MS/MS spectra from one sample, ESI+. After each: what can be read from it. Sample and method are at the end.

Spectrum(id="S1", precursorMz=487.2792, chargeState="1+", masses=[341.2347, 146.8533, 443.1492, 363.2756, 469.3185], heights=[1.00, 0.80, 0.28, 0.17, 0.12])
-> Best ion formula, uncertain: C23H45NaO7P+. A better scan would help confirm this. Eluted at 551 s.

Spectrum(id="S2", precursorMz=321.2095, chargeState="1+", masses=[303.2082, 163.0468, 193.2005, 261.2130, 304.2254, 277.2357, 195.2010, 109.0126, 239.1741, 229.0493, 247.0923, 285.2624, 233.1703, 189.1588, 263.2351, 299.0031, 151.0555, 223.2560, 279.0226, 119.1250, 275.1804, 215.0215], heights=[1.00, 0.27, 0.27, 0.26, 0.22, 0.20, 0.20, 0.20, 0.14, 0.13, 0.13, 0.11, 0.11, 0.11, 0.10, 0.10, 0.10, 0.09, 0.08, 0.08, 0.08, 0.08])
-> No annotation. Eluted at 555 s.

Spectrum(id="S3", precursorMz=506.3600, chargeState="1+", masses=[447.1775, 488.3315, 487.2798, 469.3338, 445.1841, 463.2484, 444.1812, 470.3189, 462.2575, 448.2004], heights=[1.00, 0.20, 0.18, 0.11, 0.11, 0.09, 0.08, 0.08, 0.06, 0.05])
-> Best ion formula, uncertain: C26H53NO6P+. Some main peaks are unassigned, so the spectrum may be mixed. Eluted at 561 s.

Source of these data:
Organism: Homo sapiens
Instrument: LTQ Velos ETD
This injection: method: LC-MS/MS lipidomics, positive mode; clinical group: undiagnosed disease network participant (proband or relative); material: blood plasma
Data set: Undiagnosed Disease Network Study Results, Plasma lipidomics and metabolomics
